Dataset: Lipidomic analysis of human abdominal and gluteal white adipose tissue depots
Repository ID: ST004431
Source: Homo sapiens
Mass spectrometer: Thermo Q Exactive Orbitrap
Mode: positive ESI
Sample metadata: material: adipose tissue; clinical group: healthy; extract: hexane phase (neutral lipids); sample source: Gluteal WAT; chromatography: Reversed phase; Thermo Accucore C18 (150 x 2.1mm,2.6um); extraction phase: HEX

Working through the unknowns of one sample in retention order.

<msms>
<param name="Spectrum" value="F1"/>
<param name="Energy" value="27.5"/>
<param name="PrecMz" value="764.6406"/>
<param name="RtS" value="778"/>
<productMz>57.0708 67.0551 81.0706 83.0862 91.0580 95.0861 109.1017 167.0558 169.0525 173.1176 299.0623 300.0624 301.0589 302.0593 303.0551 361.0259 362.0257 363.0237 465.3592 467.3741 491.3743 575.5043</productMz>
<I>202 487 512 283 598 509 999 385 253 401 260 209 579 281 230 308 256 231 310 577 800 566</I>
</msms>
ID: Fragment formulas: 575.5043 C37H67O4+, 491.3743 C30H51O5+, 467.3741 C28H51O5+, 109.1017 C8H13+. Tentative composition C46H86NO7+. (p = 0.76) The spectrum may be mixed.

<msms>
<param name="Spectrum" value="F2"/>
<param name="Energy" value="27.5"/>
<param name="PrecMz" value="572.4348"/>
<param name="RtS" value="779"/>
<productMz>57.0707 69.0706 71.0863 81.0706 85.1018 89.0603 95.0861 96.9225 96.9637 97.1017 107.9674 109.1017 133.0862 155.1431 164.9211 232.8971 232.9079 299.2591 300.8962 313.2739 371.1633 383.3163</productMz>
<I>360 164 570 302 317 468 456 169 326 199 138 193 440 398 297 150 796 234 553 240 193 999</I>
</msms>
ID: Small ions: 95.0861 C7H11+, 89.0603 C4H9O2+, 85.1018 C6H13+, 71.0863 C5H11+, 57.0707 C4H9+. No formula scored well. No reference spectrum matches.

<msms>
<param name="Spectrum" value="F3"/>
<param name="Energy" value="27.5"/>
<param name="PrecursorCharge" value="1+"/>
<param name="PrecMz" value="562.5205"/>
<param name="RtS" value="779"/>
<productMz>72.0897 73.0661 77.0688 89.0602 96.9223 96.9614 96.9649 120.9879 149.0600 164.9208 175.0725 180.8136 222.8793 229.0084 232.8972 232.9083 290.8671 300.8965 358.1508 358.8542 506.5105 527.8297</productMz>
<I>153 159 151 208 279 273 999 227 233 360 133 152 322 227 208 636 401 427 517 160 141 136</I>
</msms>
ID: Reads as inorganic or metal-containing ion. (p = 0.80)

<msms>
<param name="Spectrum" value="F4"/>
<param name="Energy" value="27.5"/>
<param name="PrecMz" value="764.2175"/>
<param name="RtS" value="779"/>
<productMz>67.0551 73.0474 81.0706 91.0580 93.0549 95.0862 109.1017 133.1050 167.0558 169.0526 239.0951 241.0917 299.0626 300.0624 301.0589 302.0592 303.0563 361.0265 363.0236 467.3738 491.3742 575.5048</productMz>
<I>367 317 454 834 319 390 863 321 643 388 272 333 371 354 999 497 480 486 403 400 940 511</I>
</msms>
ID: Small ions: 109.1017 C8H13+, 95.0862 C7H11+, 93.0549 C3H9O3+, 81.0706 C6H9+, 67.0551 C5H7+. No formula scored well. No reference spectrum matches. The spectrum may be mixed.

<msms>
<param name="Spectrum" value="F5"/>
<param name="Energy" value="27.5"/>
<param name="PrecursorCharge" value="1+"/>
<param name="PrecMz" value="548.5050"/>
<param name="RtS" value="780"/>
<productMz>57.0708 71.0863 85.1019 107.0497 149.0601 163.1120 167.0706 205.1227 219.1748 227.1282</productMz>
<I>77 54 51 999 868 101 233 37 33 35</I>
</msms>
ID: Fragment formulas: 167.0706 C9H11O3+, 163.1120 C11H15O+, 149.0601 C9H9O2+, 107.0497 C7H7O+, 71.0863 C5H11+, 57.0708 C4H9+. Likely Irganox 1076, CCCCCCCCCCCCCCCCCCOC(=O)CCc1cc(C(C)(C)C)c(O)c(C(C)(C)C)c1 or a close isomer (C35H62O3, [M+NH4]+). (p = 0.83).
Candidates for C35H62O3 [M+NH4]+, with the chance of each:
Irganox 1076, CCCCCCCCCCCCCCCCCCOC(=O)CCc1cc(C(C)(C)C)c(O)c(C(C)(C)C)c1 0.83
none of these 0.17

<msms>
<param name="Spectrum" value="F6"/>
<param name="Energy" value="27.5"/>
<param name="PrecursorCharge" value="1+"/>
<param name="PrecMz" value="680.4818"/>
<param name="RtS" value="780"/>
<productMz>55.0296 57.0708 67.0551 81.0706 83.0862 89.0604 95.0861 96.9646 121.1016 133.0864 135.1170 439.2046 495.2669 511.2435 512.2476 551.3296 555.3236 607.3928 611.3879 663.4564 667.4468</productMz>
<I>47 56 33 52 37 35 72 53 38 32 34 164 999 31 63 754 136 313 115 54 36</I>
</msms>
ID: Assigned ions: 551.3296 C34H48O4P+, 495.2669 C30H40O4P+. Tentatively Tris(2,4-di-tert-butylphenyl)phosphate, CC(C)(C)c1ccc(OP(=O)(Oc2ccc(C(C)(C)C)cc2C(C)(C)C)Oc2ccc(C(C)(C)C)cc2C(C)(C)C)c(C(C)(C)C)c1 or a related isomer (C42H63O4P, [M+NH4]+). (p = 0.62).
Candidates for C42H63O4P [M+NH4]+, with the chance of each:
Tris(2,4-di-tert-butylphenyl)phosphate, CC(C)(C)c1ccc(OP(=O)(Oc2ccc(C(C)(C)C)cc2C(C)(C)C)Oc2ccc(C(C)(C)C)cc2C(C)(C)C)c(C(C)(C)C)c1 0.31
none of these 0.69

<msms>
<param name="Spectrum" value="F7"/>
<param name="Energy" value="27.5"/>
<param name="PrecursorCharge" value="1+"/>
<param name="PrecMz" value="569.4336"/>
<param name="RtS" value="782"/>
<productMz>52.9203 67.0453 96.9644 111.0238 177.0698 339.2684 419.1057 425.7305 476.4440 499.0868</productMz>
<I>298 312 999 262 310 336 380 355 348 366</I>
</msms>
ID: Ion formula C35H62KO3+; adduct and structure open. This ion alone may not settle the call. Some main peaks are unassigned, so the spectrum may be mixed.

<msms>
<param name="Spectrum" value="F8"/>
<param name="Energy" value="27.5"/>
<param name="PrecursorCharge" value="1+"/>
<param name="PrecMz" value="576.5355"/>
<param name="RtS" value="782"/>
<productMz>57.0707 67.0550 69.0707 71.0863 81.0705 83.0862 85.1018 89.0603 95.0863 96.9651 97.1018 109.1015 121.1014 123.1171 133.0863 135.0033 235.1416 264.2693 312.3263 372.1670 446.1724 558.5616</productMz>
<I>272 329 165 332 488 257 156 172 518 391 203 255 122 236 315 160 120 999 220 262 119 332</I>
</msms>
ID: Assigned ions: 264.2693 C18H34N+, 95.0863 C7H11+, 81.0705 C6H9+, 71.0863 C5H11+, 67.0550 C5H7+, 57.0707 C4H9+. Tentative composition C37H70NO3+. (p = 0.86)

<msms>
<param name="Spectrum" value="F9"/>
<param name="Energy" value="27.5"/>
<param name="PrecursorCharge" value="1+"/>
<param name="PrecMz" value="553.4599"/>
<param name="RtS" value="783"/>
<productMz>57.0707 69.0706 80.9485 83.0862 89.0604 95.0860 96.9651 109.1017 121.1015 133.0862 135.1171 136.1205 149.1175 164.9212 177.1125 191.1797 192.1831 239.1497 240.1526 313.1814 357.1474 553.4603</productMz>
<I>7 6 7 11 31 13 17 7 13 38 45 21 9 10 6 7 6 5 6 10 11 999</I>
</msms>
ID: Fragment formulas: 95.0860 C7H11+, 83.0862 C6H11+, 57.0707 C4H9+. Likely formula C35H62O3 ([M+Na]+, ion C35H62NaO3+). (p = 0.71).
Candidates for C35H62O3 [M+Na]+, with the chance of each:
Irganox 1076, CCCCCCCCCCCCCCCCCCOC(=O)CCc1cc(C(C)(C)C)c(O)c(C(C)(C)C)c1 0.22
none of these 0.78

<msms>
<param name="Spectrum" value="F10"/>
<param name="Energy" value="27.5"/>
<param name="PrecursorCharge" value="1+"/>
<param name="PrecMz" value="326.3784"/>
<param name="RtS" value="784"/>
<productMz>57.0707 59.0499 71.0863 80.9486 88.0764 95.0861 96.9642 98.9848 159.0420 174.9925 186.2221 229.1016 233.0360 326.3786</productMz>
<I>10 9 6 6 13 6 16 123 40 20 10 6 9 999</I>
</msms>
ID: Fragments: 186.2221 C12H28N+, 57.0707 C4H9+. Tentative composition C22H48N+.

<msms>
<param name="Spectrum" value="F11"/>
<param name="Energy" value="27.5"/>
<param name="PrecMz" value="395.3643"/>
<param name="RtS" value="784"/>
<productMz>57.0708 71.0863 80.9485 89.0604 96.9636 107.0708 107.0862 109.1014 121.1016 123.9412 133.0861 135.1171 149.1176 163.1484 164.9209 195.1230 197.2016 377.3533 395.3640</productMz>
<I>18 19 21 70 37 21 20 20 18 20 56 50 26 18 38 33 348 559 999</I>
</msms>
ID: Assigned ions: 377.3533 C24H45N2O+, 197.2016 C12H25N2+. Tentative composition C24H47N2O2+. (p = 0.78).
Candidates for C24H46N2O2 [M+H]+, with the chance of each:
1,14-diazacyclohexacosane-2,15-dione, O=C1CCCCCCCCCCCNC(=O)CCCCCCCCCCCN1 0.35
none of these 0.65

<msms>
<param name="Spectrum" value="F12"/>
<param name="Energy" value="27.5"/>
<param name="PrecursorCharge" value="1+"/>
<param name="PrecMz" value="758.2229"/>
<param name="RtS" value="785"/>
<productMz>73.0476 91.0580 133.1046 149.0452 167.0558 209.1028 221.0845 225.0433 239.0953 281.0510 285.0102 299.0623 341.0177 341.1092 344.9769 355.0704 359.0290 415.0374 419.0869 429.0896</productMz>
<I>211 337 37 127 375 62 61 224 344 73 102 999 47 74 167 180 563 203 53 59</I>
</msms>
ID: Reads as siloxane background ion. (p = 0.95)

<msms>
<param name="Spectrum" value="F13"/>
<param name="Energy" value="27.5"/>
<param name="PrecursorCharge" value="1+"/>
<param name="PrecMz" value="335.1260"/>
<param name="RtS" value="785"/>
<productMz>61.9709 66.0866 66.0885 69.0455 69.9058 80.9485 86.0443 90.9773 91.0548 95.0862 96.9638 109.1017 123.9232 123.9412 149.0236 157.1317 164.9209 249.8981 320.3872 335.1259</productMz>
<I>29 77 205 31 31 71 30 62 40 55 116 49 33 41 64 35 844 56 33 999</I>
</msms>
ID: Ion formula C19H20NaO4+; adduct and structure open. This ion alone may not settle the call. Some main peaks are unassigned, so the spectrum may be mixed.

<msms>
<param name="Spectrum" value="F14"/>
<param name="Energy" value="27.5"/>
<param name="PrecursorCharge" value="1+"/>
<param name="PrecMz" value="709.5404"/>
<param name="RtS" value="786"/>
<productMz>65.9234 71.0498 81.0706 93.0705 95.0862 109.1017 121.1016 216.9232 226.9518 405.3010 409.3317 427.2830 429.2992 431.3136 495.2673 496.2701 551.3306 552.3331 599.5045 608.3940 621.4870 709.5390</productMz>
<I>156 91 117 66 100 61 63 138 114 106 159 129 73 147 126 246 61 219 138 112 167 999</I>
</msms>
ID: Ion formula C43H74NaO6+; adduct and structure open. This ion alone may not settle the call. (p = 0.96)

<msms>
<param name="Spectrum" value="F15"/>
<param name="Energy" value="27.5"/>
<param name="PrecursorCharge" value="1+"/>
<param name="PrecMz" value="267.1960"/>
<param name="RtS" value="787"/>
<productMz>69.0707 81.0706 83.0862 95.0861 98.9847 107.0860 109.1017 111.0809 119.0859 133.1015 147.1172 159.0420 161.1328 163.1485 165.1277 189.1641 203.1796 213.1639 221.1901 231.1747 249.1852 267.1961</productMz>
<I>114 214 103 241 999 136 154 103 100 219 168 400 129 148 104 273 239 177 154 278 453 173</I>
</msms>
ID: Mass differences fit H2O to 249.1852, 2 H2O to 231.1747, 3 H2O to 213.1639, CH2O2 + H2O to 203.1796. Fragment formulas: 249.1852 C16H25O2+, 231.1747 C16H23O+, 189.1641 C14H21+. Ion formula C16H27O3+; adduct and structure open. (p = 0.96)

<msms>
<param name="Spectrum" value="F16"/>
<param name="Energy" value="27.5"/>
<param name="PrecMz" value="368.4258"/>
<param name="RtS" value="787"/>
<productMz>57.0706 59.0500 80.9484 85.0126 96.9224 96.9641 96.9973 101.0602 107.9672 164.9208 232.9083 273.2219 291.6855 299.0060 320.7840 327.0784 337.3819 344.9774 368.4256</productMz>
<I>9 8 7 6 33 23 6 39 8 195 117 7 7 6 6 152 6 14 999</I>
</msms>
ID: Tentative composition C25H54N+.

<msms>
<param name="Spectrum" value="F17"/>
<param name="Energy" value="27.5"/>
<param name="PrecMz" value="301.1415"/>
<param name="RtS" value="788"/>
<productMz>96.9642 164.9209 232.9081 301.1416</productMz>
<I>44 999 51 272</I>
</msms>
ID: Ion formula C16H22NaO4+; adduct and structure open. This ion alone may not settle the call. Some main peaks are unassigned, so the spectrum may be mixed.

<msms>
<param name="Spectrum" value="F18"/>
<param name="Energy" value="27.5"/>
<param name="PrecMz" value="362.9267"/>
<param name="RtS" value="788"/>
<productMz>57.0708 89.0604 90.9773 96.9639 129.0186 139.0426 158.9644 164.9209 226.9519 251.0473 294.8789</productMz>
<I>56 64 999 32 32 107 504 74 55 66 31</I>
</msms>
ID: Likely salt cluster ion: C5H5O10Na6+. (p = 0.94)

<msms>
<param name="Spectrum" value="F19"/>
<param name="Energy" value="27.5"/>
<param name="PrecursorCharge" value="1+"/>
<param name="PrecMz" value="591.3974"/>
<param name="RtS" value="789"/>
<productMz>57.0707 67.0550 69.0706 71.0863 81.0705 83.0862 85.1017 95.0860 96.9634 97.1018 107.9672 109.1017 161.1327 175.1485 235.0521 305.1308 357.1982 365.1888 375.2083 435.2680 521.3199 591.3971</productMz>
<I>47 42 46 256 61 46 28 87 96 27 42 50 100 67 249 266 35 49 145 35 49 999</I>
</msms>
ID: Small ions: 161.1327 C12H17+, 109.1017 C8H13+, 95.0860 C7H11+, 81.0705 C6H9+, 71.0863 C5H11+. No formula scored well. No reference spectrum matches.

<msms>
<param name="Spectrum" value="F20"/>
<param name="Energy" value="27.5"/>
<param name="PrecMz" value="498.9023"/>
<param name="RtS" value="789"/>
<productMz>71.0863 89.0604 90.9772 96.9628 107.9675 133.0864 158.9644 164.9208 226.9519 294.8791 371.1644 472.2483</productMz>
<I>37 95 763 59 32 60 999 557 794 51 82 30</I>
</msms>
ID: Reads as inorganic or metal-containing ion. (p = 0.80)

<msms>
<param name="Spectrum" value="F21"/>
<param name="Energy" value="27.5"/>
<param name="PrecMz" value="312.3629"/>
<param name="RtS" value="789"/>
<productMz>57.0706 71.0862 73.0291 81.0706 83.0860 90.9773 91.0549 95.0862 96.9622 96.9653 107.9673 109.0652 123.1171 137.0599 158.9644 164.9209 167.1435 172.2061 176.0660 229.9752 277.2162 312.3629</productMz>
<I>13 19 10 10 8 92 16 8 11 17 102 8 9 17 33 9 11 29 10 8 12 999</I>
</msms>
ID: Small ions: 172.2061 C11H26N+, 91.0549 C7H7+, 81.0706 C6H9+, 71.0862 C5H11+, 57.0706 C4H9+. No formula scored well. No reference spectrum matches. The spectrum may be mixed.

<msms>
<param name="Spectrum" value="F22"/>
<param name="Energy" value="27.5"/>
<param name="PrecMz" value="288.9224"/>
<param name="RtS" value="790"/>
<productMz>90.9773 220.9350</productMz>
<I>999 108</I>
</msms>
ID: Reads as inorganic or metal-containing ion. (p = 0.80)
